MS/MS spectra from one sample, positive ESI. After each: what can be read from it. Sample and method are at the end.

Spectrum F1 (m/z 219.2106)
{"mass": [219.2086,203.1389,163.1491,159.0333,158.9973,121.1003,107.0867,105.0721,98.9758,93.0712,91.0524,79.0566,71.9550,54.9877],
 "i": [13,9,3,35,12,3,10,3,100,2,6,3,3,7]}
Tentative composition C16H27+. This scan alone may not settle the call. Some main peaks are unassigned, so the spectrum may be mixed. Eluted at 10.8 min.

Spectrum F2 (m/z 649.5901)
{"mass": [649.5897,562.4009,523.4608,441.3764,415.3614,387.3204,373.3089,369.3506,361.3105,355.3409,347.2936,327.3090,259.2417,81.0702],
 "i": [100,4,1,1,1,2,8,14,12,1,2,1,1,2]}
Tentatively the lipid CE 18:2 (C45H76O2, [M+H]+). (p = 0.55). Eluted at 10.8 min.
Peak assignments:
m/z 649.5897 C45H77O2+ (precursor)
m/z 373.3089 C25H41O2+
m/z 369.3506 C27H45+
m/z 361.3105 C24H41O2+
m/z 347.2936 C23H39O2+
m/z 259.2417 C19H31+
m/z 81.0702 C6H9+

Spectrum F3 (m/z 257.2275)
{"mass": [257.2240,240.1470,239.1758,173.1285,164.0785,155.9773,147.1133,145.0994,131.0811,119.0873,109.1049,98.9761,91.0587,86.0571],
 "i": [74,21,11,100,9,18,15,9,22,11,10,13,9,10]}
No annotation. Eluted at 10.8 min.

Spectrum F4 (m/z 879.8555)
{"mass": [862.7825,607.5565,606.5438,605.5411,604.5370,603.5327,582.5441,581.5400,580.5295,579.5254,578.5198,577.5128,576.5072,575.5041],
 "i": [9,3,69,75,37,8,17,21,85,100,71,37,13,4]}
Tentative composition C56H112NO5+. The selected precursor is its M+1 isotope peak. Eluted at 10.7 min.

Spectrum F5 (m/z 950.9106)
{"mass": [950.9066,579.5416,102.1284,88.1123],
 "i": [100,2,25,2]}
Tentative composition C60H120NO6+. (p = 0.81). Eluted at 11.0 min.

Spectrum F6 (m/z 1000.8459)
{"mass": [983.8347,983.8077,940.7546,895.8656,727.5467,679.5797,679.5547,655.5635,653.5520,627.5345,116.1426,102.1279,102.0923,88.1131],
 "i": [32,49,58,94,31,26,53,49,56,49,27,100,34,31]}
Tentative composition C60H115NNaO8+. This ion alone may not settle the call. (p = 0.63). Eluted at 10.5 min.
Peak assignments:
m/z 895.8656 C57H115O6+
m/z 679.5797 C41H77NO6+•
m/z 679.5547 C41H75O7+
m/z 655.5635 C41H76NaO4+
m/z 653.5520 C41H74NaO4+
m/z 627.5345 C39H72NaO4+
m/z 116.1426 C7H18N+
m/z 102.1279 C6H16N+
m/z 102.0923 C5H12NO+
m/z 88.1131 C5H14N+

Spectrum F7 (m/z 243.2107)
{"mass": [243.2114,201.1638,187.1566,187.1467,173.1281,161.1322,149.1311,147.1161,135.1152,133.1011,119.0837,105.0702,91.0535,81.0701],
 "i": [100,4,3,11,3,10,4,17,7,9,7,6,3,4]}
Composition C18H27+; not identified further. This scan alone may not settle the call. (p = 0.95). Eluted at 11.0 min.
Peak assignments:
m/z 243.2114 C18H27+ (precursor)
m/z 201.1638 C15H21+ loss of C3H6
m/z 161.1322 C12H17+ loss of C6H10
m/z 147.1161 C11H15+ loss of C7H12
m/z 133.1011 C10H13+
m/z 105.0702 C8H9+
m/z 91.0535 C7H7+
m/z 81.0701 C6H9+

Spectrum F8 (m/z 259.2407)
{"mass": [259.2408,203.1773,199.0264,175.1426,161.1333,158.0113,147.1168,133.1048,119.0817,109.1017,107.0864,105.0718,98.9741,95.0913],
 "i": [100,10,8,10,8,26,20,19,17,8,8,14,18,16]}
Tentative composition C19H31+. Eluted at 11.0 min.

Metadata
Organism listed for the study: Homo sapiens
Title: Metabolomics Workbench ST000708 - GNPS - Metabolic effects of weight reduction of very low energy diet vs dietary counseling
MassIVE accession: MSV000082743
